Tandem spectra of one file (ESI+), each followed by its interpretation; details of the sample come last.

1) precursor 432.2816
#1 87.0435 [8%] <C4H7O2+>
#2 89.0602 [84%] <C4H9O2+ from *CCOCCO>
#3 90.0575 [5%]
#4 103.0374 [4%]
#5 107.0712 [6%] <C4H11O3+ from *OCCOCCO>
#6 133.0853 [100%] <C6H13O3+ from *CCOCCOCCO>
#7 134.0900 [9%]
#8 135.0967 [5%]
#9 177.1129 [58%] <C8H17O4+ from *CCOCCOCCOCCO>
#10 219.1201 [7%]
#11 221.1386 [16%] <C10H21O5+ from *CCOCCOCCOCCOCCO>
#12 227.1125 [4%] <C8H19O7+>
#13 232.9563 [4%]
#14 309.1918 [10%]
#15 327.1962 [9%]
#16 371.2252 [6%] <C16H35O9+ from *OCCOCCOCCOCCOCCOCCOCCOCCO>
#17 415.2511 [76%] <C18H39O10+ loss of NH3>
#18 416.2656 [6%]
#19 432.2804 [6%] <C18H42NO10+ precursor>
Identity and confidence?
[M+NH4]+ of C18H38O10, probably Nonaethylene glycol, OCCOCCOCCOCCOCCOCCOCCOCCOCCO. Likely class: Organooxygen compounds. Confidence 0.84. Observed at 2.1 min.
Structure candidates for C18H38O10 [M+NH4]+, most likely first: Nonaethylene glycol, OCCOCCOCCOCCOCCOCCOCCOCCOCCO 84%; none of these 16%

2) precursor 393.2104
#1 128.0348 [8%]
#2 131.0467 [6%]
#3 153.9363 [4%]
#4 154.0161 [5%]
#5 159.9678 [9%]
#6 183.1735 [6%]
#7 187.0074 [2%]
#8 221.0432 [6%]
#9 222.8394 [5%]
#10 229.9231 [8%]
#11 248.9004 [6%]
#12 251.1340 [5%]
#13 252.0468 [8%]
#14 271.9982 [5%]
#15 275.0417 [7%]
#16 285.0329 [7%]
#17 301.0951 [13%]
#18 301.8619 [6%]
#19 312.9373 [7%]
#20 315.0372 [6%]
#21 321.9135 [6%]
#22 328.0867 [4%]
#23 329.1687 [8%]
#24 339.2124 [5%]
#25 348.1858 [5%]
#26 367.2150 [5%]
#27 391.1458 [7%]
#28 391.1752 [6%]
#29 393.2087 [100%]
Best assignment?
Ion formula probably C16H34NaO9+. This ion alone may not settle the call. Observed at 1.9 min.

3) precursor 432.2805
#1 87.0433 [11%] <C4H7O2+>
#2 89.0602 [60%] <C4H9O2+ from *CCOCCO>
#3 103.0394 [4%] <C4H7O3+>
#4 133.0857 [100%] <C6H13O3+ from *CCOCCOCCO>
#5 134.0895 [11%]
#6 177.1127 [46%] <C8H17O4+ from *CCOCCOCCOCCO>
#7 221.1379 [14%] <C10H21O5+ from *CCOCCOCCOCCOCCO>
#8 265.1653 [5%]
#9 327.1997 [8%] <C14H31O8+ from *OCCOCCOCCOCCOCCOCCOCCO>
#10 415.2532 [86%] <C18H39O10+ loss of NH3>
#11 416.2563 [10%]
What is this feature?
[M+NH4]+ of C18H38O10, probably Nonaethylene glycol, OCCOCCOCCOCCOCCOCCOCCOCCOCCO. Confidence 0.85. Observed at 2.1 min.
Structure candidates for C18H38O10 [M+NH4]+, most likely first: Nonaethylene glycol, OCCOCCOCCOCCOCCOCCOCCOCCOCCO 85%; none of these 15%

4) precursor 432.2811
#1 89.0584 [43%]
#2 107.0692 [12%] <C4H11O3+>
#3 133.0866 [100%] <C6H13O3+>
#4 133.9673 [7%]
#5 134.0947 [7%]
#6 164.9703 [6%]
#7 171.1389 [6%]
#8 177.1144 [26%] <C11H15NO+•>
#9 202.9045 [6%]
#10 221.1400 [5%]
#11 221.9783 [5%]
#12 225.0533 [6%]
#13 238.9326 [9%]
#14 252.8572 [6%]
#15 264.0185 [7%]
#16 270.0428 [6%]
#17 283.1890 [9%] <C16H27O4+ loss of C2H15NO6>
#18 291.1218 [6%]
#19 292.1083 [4%]
#20 300.8221 [4%]
#21 310.1601 [7%]
#22 318.9274 [5%]
#23 326.9855 [5%]
#24 327.2007 [5%] <C14H31O8+ loss of C4H11NO2>
#25 350.2375 [5%]
#26 352.1502 [8%]
#27 353.3253 [7%]
#28 371.2318 [13%]
#29 377.8446 [6%]
#30 388.1672 [6%]
#31 390.8419 [5%]
#32 413.3109 [8%]
#33 415.2588 [62%]
#34 416.2636 [19%]
#35 417.2527 [4%]
Annotation?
Ion formula probably C18H42NO10+. Confidence 0.57. Observed at 2.0 min.

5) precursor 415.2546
#1 87.0464 [8%]
#2 89.0594 [100%] <C4H9O2+ from *CCOCCO>
#3 90.0645 [7%]
#4 133.0858 [77%] <C6H13O3+ from *CCOCCOCCO>
#5 134.0990 [5%]
#6 159.1147 [4%]
#7 169.0149 [4%]
#8 177.1132 [52%]
#9 180.0425 [6%]
#10 194.9123 [4%]
#11 202.1090 [5%]
#12 216.0840 [4%]
#13 221.1376 [4%] <C10H21O5+ from *CCOCCOCCOCCOCCO>
#14 222.0735 [5%]
#15 226.9917 [4%]
#16 239.1514 [4%]
#17 298.2029 [4%]
#18 306.1603 [6%]
#19 308.0081 [6%]
#20 327.0785 [4%]
#21 327.1972 [11%]
#22 344.8850 [4%]
#23 347.8604 [5%]
#24 371.2372 [5%]
#25 372.7785 [6%]
#26 376.9796 [4%]
#27 391.2684 [5%]
#28 415.2496 [16%] <C18H39O10+ precursor>
What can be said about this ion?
[M+H]+ of C18H38O10, probably Nonaethylene glycol, OCCOCCOCCOCCOCCOCCOCCOCCOCCO. A better scan would help confirm this. Confidence 0.77. Observed at 2.1 min.
Structure candidates for C18H38O10 [M+H]+, most likely first: Nonaethylene glycol, OCCOCCOCCOCCOCCOCCOCCOCCOCCO 77%; OCCOCCOCCOCC(COCCO)COCCOCCOCCO 4%; COCOCOCCCOCOCCCOCOCCCOCCOCCO 3%; none of these 16%

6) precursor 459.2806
#1 85.1051 [7%]
#2 87.0424 [7%]
#3 89.0597 [82%] <C4H9O2+ from *CCOCCO>
#4 103.0381 [12%] <C4H7O3+>
#5 107.0657 [6%]
#6 133.0864 [100%] <C6H13O3+ from *CCOCCOCCO>
#7 134.0881 [9%]
#8 135.1145 [7%]
#9 149.0628 [7%]
#10 149.1369 [7%]
#11 177.1154 [23%]
#12 178.1111 [6%]
#13 187.1147 [5%]
#14 208.0060 [5%]
#15 219.1151 [10%] <C17H15+>
#16 231.1034 [7%]
#17 237.0986 [8%]
#18 239.0212 [5%]
#19 239.0594 [6%]
#20 239.1516 [15%]
#21 283.1819 [11%]
#22 298.0565 [6%]
#23 308.0869 [10%]
#24 310.1511 [6%]
#25 327.1965 [6%]
#26 347.8764 [7%]
#27 359.2432 [12%] <C19H35O6+ loss of CH8O5>
#28 368.2037 [5%]
#29 391.0930 [6%]
#30 397.1920 [5%]
#31 413.9777 [6%]
#32 415.2513 [17%] <C18H39O10+ loss of C2H4O>
#33 416.2700 [10%]
#34 441.1655 [6%]
#35 441.9315 [6%]
#36 459.2821 [6%] <C20H43O11+ precursor>
What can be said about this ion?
[M+H]+ of C20H42O11, probably decaethylene glycol, OCCOCCOCCOCCOCCOCCOCCOCCOCCOCCO. Likely class: Organooxygen compounds. Confidence 0.79. Observed at 2.2 min.
Structure candidates for C20H42O11 [M+H]+, most likely first: decaethylene glycol, OCCOCCOCCOCCOCCOCCOCCOCCOCCOCCO 79%; none of these 21%

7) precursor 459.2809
#1 87.0438 [4%] <C4H7O2+>
#2 89.0596 [100%] <C4H9O2+ from *CCOCCO>
#3 90.0623 [5%]
#4 103.0387 [8%] <C4H7O3+>
#5 115.0749 [9%] <C6H11O2+>
#6 131.9843 [4%]
#7 133.0867 [56%] <C6H13O3+ from *CCOCCOCCO>
#8 134.0845 [5%]
#9 148.1071 [4%]
#10 171.0915 [5%]
#11 175.0935 [8%]
#12 177.1104 [29%]
#13 191.0912 [5%] <C8H15O5+>
#14 195.1211 [5%]
#15 195.1551 [6%]
#16 221.1363 [14%]
#17 236.1062 [8%]
#18 244.9103 [4%]
#19 262.1288 [4%]
#20 263.1000 [4%]
#21 327.1898 [4%]
#22 363.0027 [4%]
#23 367.1897 [5%]
#24 375.2260 [5%]
#25 392.9814 [5%]
#26 407.4043 [4%]
#27 415.2584 [13%]
#28 421.3652 [4%]
#29 439.2392 [6%]
#30 441.2148 [5%]
#31 443.2369 [5%]
Which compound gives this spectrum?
[M+H]+ of C20H42O11, probably decaethylene glycol, OCCOCCOCCOCCOCCOCCOCCOCCOCCOCCO. Likely class: Organooxygen compounds. Confidence 0.82. Observed at 2.2 min.
Structure candidates for C20H42O11 [M+H]+, most likely first: decaethylene glycol, OCCOCCOCCOCCOCCOCCOCCOCCOCCOCCO 82%; none of these 18%

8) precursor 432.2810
#1 89.0601 [68%] <C4H9O2+ from *CCOCCO>
#2 91.0750 [8%] <C4H11O2+ from *CCOCCO>
#3 128.9851 [6%]
#4 130.0666 [5%]
#5 133.0851 [100%] <C6H13O3+ from *CCOCCOCCO>
#6 140.0684 [5%]
#7 150.9916 [5%]
#8 154.0060 [8%]
#9 177.1112 [38%] <C8H17O4+ from *CCOCCOCCOCCO>
#10 178.1168 [7%]
#11 192.0104 [5%]
#12 193.1943 [7%] <C14H25+>
#13 221.1384 [7%] <C10H21O5+ from *CCOCCOCCOCCOCCO>
#14 222.1204 [6%]
#15 239.0819 [5%]
#16 239.1860 [11%]
#17 265.1513 [5%]
#18 280.8347 [7%]
#19 292.8040 [5%]
#20 304.9091 [6%]
#21 318.8524 [7%]
#22 327.1963 [12%]
#23 338.3081 [7%]
#24 362.1534 [8%]
#25 369.1536 [8%]
#26 377.2070 [4%]
#27 386.2014 [8%]
#28 399.4002 [6%]
#29 403.8967 [6%]
#30 405.2520 [5%]
#31 410.3541 [6%]
#32 415.2543 [68%] <C18H39O10+ loss of NH3>
#33 416.2587 [7%]
Which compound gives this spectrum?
[M+NH4]+ of C18H38O10, probably Nonaethylene glycol, OCCOCCOCCOCCOCCOCCOCCOCCOCCO. Likely class: Organooxygen compounds. Confidence 0.80. Observed at 2.0 min.
Structure candidates for C18H38O10 [M+NH4]+, most likely first: Nonaethylene glycol, OCCOCCOCCOCCOCCOCCOCCOCCOCCO 80%; none of these 20%

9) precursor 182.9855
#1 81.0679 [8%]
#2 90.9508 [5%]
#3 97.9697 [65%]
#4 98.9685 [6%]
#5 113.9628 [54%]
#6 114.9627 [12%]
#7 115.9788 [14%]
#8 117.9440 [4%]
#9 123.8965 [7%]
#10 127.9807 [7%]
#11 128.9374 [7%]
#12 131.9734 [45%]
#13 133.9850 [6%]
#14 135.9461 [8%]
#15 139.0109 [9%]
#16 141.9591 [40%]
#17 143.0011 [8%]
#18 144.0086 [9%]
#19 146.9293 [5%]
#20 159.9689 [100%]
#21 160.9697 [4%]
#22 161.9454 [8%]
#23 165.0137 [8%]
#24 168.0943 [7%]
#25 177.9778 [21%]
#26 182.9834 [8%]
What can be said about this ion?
Likely inorganic or metal-containing ion. Confidence 0.80. Observed at 1.8 min.

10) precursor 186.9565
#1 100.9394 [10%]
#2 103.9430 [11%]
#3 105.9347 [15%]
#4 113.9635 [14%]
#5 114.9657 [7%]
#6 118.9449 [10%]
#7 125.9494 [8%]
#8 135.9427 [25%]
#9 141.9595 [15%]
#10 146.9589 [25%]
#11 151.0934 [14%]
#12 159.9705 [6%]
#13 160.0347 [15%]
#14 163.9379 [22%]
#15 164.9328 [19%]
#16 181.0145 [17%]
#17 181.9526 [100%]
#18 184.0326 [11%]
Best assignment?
Likely inorganic or metal-containing ion. A better scan would help confirm this. Confidence 0.78. Observed at 2.0 min.

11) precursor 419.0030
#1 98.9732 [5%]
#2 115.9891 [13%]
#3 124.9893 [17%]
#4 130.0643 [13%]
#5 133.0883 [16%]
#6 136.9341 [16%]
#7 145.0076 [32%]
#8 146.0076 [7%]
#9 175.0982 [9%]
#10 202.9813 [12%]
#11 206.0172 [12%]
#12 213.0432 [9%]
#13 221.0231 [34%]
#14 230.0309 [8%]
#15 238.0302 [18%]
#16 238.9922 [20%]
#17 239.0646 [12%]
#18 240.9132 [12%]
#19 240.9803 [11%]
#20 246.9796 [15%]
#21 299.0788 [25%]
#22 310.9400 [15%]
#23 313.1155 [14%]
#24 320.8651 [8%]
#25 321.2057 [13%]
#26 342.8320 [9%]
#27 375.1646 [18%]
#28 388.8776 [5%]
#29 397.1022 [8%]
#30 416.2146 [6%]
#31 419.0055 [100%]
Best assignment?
Fragments with one fitting formula: 130.0643 C9H8N+. Commonly read as 130.0643 (indole methylene), though other structures fit. Candidate ion formulas, none certain: C12H17ClKN4O4S2+ (86% of fragment height). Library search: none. Observed at 1.9 min.

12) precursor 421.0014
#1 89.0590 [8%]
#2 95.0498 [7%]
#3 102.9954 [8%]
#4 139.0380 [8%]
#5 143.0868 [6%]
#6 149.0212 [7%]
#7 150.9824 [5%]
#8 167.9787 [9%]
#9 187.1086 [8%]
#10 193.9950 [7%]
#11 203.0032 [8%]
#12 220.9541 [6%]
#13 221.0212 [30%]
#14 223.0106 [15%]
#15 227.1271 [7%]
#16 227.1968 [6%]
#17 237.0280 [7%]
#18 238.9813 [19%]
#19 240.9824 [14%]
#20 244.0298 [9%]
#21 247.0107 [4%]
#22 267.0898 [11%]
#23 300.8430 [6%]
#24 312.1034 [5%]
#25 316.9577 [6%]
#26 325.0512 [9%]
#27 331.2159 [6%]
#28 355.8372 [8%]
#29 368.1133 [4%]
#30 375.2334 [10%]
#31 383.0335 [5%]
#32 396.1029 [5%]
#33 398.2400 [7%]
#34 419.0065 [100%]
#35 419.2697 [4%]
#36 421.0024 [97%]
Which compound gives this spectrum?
Fragments with one fitting formula: 95.0498 C6H7O+, 89.0590 C4H9O2+. No confident formula. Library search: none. Observed at 2.1 min.

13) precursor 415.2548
#1 87.0443 [8%] <C4H7O2+>
#2 89.0598 [100%] <C4H9O2+ from *CCOCCO>
#3 90.0607 [8%]
#4 133.0866 [73%] <C6H13O3+ from *CCOCCOCCO>
#5 134.0898 [12%]
#6 135.1025 [4%]
#7 177.1120 [31%] <C8H17O4+ from *CCOCCOCCOCCO>
#8 221.1360 [5%]
#9 283.1700 [6%]
#10 415.2540 [25%] <C18H39O10+ precursor>
Which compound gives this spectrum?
[M+H]+ of C18H38O10, probably Nonaethylene glycol, OCCOCCOCCOCCOCCOCCOCCOCCOCCO. Likely class: Organooxygen compounds. A better scan would help confirm this. Confidence 0.90. Observed at 2.1 min.
Structure candidates for C18H38O10 [M+H]+, most likely first: Nonaethylene glycol, OCCOCCOCCOCCOCCOCCOCCOCCOCCO 90%; none of these 10%

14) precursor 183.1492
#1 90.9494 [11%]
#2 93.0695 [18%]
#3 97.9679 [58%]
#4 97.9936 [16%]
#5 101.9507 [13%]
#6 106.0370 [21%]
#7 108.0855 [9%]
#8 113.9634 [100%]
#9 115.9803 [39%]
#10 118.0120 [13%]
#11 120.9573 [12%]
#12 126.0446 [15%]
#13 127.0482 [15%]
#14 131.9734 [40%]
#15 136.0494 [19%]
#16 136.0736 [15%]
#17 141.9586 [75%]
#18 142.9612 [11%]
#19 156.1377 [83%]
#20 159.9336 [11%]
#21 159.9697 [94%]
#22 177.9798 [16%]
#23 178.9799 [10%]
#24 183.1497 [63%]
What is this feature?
Likely inorganic or metal-containing ion. Confidence 0.80. Observed at 2.2 min.

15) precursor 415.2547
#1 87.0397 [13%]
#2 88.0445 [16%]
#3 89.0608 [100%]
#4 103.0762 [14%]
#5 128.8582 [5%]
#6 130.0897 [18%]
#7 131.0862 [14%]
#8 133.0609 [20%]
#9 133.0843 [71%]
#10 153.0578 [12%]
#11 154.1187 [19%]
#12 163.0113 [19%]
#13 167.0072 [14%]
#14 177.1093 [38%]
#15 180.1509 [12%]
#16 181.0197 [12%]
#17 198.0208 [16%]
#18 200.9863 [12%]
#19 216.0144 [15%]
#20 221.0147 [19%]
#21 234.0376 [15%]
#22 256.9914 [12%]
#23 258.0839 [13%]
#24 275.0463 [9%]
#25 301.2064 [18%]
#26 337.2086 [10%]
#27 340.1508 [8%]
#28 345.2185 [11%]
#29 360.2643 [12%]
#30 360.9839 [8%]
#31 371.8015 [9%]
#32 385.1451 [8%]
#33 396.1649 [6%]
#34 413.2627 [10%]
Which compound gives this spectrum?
The ion is C18H39O10+. A better scan would help confirm this. Some main peaks are unassigned, so the spectrum may be mixed. Observed at 2.0 min.

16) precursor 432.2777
#1 86.0960 [12%] <C5H12N+>
#2 87.0452 [11%]
#3 89.0588 [72%] <C4H9O2+>
#4 90.9410 [7%]
#5 103.0385 [12%] <C4H7O3+>
#6 131.0703 [9%] <C6H11O3+>
#7 133.0857 [100%] <C6H13O3+>
#8 150.0122 [9%]
#9 177.1112 [50%] <C8H17O4+>
#10 201.1071 [9%]
#11 205.1235 [7%]
#12 208.1327 [8%] <C12H18NO2+>
#13 220.1263 [13%]
#14 228.0375 [8%]
#15 234.0762 [9%]
#16 237.1802 [7%]
#17 240.8648 [6%]
#18 253.0692 [8%]
#19 264.8511 [5%]
#20 283.1760 [18%] <C12H27O7+ loss of C6H15NO3>
#21 285.0934 [7%]
#22 299.1371 [10%]
#23 320.9975 [7%]
#24 321.1715 [9%]
#25 327.2069 [10%]
#26 327.8116 [10%]
#27 343.0327 [13%]
#28 356.9375 [13%]
#29 371.2328 [10%]
#30 372.2045 [7%]
#31 384.1066 [9%]
#32 397.2449 [6%] <C18H37O9+ loss of H2O + NH3>
#33 405.1904 [8%]
#34 415.2537 [90%] <C18H39O10+ loss of NH3>
#35 416.2603 [15%]
#36 430.1667 [5%]
What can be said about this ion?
Ion formula probably C18H42NO10+. A better scan would help confirm this. Confidence 0.63. Observed at 2.0 min.

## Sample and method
Species: Homo sapiens
Instrument: maXis
Study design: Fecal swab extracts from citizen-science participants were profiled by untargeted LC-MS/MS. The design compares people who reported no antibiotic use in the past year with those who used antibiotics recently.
Material: feces (swab extract)
Extract: 90% ethanol
Method: RP C18 LC-MS/MS positive, maXis qTOF
Title: AMG 500 antibiotics 09222016
MassIVE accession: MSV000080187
